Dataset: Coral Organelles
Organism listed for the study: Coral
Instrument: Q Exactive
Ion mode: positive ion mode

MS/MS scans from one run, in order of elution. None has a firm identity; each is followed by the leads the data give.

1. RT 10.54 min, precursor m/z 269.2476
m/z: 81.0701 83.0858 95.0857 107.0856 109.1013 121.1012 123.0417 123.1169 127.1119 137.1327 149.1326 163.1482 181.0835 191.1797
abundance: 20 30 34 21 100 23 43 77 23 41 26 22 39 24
assignment: [C6H9+] [C6H11+] [C7H11+] [C8H11+] [C8H13+] [C9H13+] - [C9H15+] [C8H15O+] [C10H17+] - - - [C14H23+]
ID: Likely formula C17H32O2 ([M+H]+, ion C17H33O2+).

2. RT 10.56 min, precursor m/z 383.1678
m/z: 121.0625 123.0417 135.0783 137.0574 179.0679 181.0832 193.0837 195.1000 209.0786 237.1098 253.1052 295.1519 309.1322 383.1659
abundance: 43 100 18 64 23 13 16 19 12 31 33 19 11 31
assignment: [C6H10NaO+] - [C7H12NaO+] - - - - - [C9H14NaO4+] - [C11H18NaO5+] [C14H24NaO5+] [C14H22NaO6+] [C17H28NaO8+ precursor]
ID: Likely formula C17H28O8 ([M+Na]+, ion C17H28NaO8+).

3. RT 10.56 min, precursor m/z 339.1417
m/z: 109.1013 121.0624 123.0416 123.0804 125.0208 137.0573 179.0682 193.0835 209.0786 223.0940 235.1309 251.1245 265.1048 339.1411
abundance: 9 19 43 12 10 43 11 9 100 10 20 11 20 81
assignment: [C8H13+] [C6H10NaO+] - - [C4H6NaO3+] - - - [C9H14NaO4+] [C10H16NaO4+] [C12H20NaO3+] - [C12H18NaO5+] [C15H24NaO7+ precursor]
ID: Likely formula C15H24O7 ([M+Na]+, ion C15H24NaO7+).

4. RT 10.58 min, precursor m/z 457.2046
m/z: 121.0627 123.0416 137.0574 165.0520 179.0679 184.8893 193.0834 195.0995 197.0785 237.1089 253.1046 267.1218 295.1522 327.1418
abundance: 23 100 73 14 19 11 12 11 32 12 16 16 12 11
assignment: [C6H10NaO+] - - [C7H10NaO3+] - - - - [C8H14NaO4+] - [C11H18NaO5+] - [C14H24NaO5+] [C14H24NaO7+]
ID: Likely formula C20H34O10 ([M+Na]+, ion C20H34NaO10+).

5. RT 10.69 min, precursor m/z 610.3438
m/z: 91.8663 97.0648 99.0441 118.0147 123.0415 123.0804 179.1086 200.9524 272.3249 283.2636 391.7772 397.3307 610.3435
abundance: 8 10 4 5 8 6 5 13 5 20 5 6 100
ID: By mass alone: 99.0441 C5H7O2+, 97.0648 C6H9O+. Formula: undetermined. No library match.

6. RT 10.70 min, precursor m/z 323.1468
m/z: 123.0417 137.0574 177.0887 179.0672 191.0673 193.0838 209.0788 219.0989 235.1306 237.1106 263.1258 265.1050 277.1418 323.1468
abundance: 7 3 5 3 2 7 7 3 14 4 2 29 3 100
assignment: - - [C9H14NaO2+] - [C9H12NaO3+] - [C9H14NaO4+] [C11H16NaO3+] [C12H20NaO3+] - [C13H20NaO4+] [C12H18NaO5+] [C14H22NaO4+] [C15H24NaO6+ precursor]
ID: Likely formula C15H24O6 ([M+Na]+, ion C15H24NaO6+).

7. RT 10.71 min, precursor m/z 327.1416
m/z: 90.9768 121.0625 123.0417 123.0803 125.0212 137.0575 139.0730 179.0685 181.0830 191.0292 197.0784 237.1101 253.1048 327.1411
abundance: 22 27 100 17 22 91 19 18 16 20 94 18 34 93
assignment: - [C6H10NaO+] - - [C4H6NaO3+] - [C6H12NaO2+] - - - [C8H14NaO4+] - [C11H18NaO5+] [C14H24NaO7+ precursor]
ID: Tentative composition C14H24NaO7+.

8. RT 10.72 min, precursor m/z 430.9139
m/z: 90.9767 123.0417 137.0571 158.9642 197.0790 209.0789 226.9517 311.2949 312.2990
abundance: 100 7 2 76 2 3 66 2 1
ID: Probably not a sample metabolite as such: salt cluster ion, C6H6O12Na7+.
